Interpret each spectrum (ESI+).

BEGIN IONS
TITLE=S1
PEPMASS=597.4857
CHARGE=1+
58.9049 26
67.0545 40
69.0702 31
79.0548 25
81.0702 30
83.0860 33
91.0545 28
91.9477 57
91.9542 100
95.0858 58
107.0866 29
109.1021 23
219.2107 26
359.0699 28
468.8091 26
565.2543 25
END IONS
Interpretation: By mass alone: 109.1021 C8H13+, 107.0866 C8H11+, 95.0858 C7H11+, 91.0545 C7H7+, 83.0860 C6H11+, 81.0702 C6H9+, 79.0548 C6H7+, 69.0702 C5H9+, 67.0545 C5H7+. Possible markers: 91.0545 (benzyl or tropylium). Retention time: 436 s. Collision energy 27.5.

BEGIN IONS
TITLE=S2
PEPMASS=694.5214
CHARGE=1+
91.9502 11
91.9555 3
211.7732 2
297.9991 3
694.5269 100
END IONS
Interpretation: Likely inorganic or metal-containing ion. Confidence 0.65. Retention time: 438 s. Collision energy 27.5.

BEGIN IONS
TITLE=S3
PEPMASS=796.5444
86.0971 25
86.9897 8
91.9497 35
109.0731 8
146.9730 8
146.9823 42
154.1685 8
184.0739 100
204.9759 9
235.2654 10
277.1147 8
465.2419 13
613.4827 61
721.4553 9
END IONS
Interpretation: Best ion formula, uncertain: C42H80NNaO9P+. Another ion of the same compound would help confirm this. Confidence 0.80. Retention time: 438 s. Collision energy 27.5.
Fragment ions: 86.0971: C5H12N+ | 146.9823: C2H5NaO4P+ | 465.2419: C23H39NaO6P+

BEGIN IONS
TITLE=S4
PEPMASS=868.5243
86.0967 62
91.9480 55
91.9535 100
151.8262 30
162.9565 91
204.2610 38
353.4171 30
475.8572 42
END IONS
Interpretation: Best ion formula, uncertain: C48H80KNO8P+. Another ion of the same compound would help confirm this. Much of the strong signal is not assigned to this ion. Retention time: 438 s. Collision energy 27.5.

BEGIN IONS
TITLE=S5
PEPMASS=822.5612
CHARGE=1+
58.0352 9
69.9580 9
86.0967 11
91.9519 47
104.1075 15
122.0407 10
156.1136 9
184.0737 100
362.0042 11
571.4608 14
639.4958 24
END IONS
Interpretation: Tentatively the lipid PC 38:6;O (C46H80NO9P, [M+H]+). Confidence 0.55. Retention time: 439 s. Collision energy 27.5.
Fragment ions: 86.0967: C5H12N+ | 104.1075: C5H14NO+ | 184.0737: C5H15NO4P+

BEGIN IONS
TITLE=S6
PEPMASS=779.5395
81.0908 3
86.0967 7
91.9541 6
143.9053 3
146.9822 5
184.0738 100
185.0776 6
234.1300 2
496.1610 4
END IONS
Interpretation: Lipid PC 36:6 (C44H76NO8P, [M+H]+); chains and positions are not fixed. The selected precursor is its M+1 isotope peak. Confidence 0.92. Retention time: 441 s. Collision energy 27.5.

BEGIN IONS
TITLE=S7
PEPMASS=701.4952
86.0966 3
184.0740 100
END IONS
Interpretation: Best ion formula, uncertain: C36H72NNaO8P+. The selected precursor is its M+1 isotope peak. Confidence 0.81. The spectrum may be mixed. Retention time: 441 s. Collision energy 27.5.

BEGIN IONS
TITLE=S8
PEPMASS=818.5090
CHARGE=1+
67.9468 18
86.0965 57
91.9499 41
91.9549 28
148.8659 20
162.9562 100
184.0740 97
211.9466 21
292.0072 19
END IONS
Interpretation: Probably PC 36:5, C44H78NO8P, as [M+K]+. Another ion of the same compound would help confirm this. Confidence 0.87. Retention time: 441 s. Collision energy 27.5.
Fragment ions: 86.0965: C5H12N+ | 162.9562: C2H5KO4P+

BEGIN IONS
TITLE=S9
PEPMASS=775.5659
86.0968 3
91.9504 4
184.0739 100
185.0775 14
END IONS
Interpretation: Probably PC 34:2;O, C42H80NO9P, as [M+H]+. The selected precursor is its M+1 isotope peak. Confidence 0.75. Retention time: 442 s. Collision energy 27.5.

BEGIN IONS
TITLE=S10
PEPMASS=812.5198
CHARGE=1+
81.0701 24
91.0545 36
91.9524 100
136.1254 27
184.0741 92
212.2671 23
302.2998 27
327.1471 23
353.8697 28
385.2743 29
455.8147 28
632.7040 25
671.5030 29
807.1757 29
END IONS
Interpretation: Best ion formula, uncertain: C42H80KNO9P+. Another ion of the same compound would help confirm this. Confidence 0.67. Retention time: 443 s. Collision energy 27.5.
Fragment ions: 81.0701: C6H9+ | 91.0545: C7H7+

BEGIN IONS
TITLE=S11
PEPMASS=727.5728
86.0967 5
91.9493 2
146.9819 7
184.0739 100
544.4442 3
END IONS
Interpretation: C41H80N2O6P+; most likely C41H79N2O6P as [M+H]+. No structure assigned. Likely class: Sphingolipids. Confidence 0.88. Retention time: 445 s. Collision energy 27.5.
Fragment ions: 86.0967: C5H12N+ | 184.0739: C5H15NO4P+

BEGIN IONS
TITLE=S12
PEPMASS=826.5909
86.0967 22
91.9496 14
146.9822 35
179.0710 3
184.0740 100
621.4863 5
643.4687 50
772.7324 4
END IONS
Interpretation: Probably PC 38:4;O, C46H84NO9P, as [M+H]+. This scan alone may not settle the call. Confidence 0.72. The spectrum may be mixed. Retention time: 445 s. Collision energy 27.5.
Fragment ions: 86.0967: C5H12N+ | 184.0740: C5H15NO4P+ | 621.4863: C34H70O7P+ | 643.4687: C36H68O7P+ loss of C10H17NO2

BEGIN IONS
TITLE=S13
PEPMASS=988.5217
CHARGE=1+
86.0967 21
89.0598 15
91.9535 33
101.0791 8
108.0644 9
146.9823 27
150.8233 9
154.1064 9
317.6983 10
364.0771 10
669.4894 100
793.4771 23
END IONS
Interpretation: By mass alone: 89.0598 C4H9O2+, 86.0967 C5H12N+. Possible markers: 89.0598 (polyethylene glycol unit), 86.0967 (leucine or isoleucine immonium). Retention time: 445 s. Collision energy 27.5.

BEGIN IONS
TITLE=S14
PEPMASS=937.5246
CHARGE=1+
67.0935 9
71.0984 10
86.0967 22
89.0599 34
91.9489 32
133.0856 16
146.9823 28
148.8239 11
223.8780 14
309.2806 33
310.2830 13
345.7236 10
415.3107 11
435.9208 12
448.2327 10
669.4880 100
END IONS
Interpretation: By mass alone: 89.0599 C4H9O2+, 86.0967 C5H12N+. Possible markers: 89.0599 (polyethylene glycol unit), 86.0967 (leucine or isoleucine immonium). Retention time: 445 s. Collision energy 27.5.

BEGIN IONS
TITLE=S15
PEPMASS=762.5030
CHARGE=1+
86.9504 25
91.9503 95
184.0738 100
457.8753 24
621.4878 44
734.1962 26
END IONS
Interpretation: Best ion formula, uncertain: C43H73NO8P+. Much of the strong signal is not assigned to this ion. Retention time: 445 s. Collision energy 27.5.

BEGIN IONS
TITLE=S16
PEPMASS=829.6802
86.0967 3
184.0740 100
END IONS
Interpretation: Best ion formula, uncertain: C47H94N2O7P+. Confidence 0.64. Retention time: 445 s. Collision energy 27.5.
Fragment ions: 184.0740: C5H15NO4P+

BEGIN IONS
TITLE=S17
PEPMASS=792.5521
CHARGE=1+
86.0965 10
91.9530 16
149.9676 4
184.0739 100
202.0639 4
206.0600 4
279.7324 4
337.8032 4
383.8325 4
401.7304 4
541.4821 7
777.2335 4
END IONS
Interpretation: The ion is C45H79NO8P+. Likely class: Glycerophospholipids. This scan alone may not settle the call. Confidence 0.97. Retention time: 446 s. Collision energy 27.5.
Fragment ions: 86.0965: C5H12N+ | 184.0739: C5H15NO4P+ | 541.4821: C33H65O5+

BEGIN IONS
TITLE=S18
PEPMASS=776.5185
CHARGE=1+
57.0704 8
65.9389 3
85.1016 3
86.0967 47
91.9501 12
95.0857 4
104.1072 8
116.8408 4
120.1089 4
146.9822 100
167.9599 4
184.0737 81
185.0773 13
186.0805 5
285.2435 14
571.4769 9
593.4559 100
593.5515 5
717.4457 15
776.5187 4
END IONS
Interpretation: Tentatively the lipid PC 34:4 (C42H76NO8P, [M+Na]+). Confidence 0.52. Retention time: 447 s. Collision energy 27.5.
Fragment ions: 57.0704: C4H9+ | 86.0967: C5H12N+ | 95.0857: C7H11+ | 104.1072: C5H14NO+ | 146.9822: C2H5NaO4P+ | 285.2435: C17H33O3+ | 717.4457: C39H67NaO8P+ loss of C3H9N | 776.5187: C42H76NNaO8P+ precursor

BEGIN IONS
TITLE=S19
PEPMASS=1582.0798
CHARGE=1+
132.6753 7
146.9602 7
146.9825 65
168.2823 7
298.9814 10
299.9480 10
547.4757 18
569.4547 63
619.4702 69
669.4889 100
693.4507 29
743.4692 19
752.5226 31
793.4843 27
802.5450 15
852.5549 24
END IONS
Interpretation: Best ion formula, uncertain: C88H156N2NaO16P2+. Another ion of the same compound would help confirm this. Much of the strong signal is not assigned to this ion. Retention time: 448 s. Collision energy 27.5.

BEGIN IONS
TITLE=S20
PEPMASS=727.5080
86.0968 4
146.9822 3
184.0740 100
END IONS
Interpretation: The ion is C38H74NNaO8P+. Likely class: Glycerophospholipids. The selected precursor is its M+1 isotope peak. Confidence 0.97. The spectrum may be mixed. Retention time: 449 s. Collision energy 27.5.

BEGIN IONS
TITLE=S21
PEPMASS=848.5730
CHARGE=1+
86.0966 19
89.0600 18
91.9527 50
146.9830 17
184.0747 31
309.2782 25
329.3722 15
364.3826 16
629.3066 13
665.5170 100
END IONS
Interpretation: By mass alone: 89.0600 C4H9O2+, 86.0966 C5H12N+. Possible markers: 89.0600 (polyethylene glycol unit). Retention time: 449 s. Collision energy 27.5.

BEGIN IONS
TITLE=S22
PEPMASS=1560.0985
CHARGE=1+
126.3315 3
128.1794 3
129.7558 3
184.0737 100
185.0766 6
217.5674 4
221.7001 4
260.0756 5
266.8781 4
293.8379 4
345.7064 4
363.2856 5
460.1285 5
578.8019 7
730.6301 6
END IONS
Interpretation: Probably PC 36:5, C44H78NO8P, as [2M+H]+. Another ion of the same compound would help confirm this. Confidence 0.89. Retention time: 450 s. Collision energy 27.5.
Fragment ions: 184.0737: C5H15NO4P+ | 363.2856: C18H39N2O5+

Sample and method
Mass spectrometer: Thermo Q Exactive Orbitrap
Run type: pooled QC
This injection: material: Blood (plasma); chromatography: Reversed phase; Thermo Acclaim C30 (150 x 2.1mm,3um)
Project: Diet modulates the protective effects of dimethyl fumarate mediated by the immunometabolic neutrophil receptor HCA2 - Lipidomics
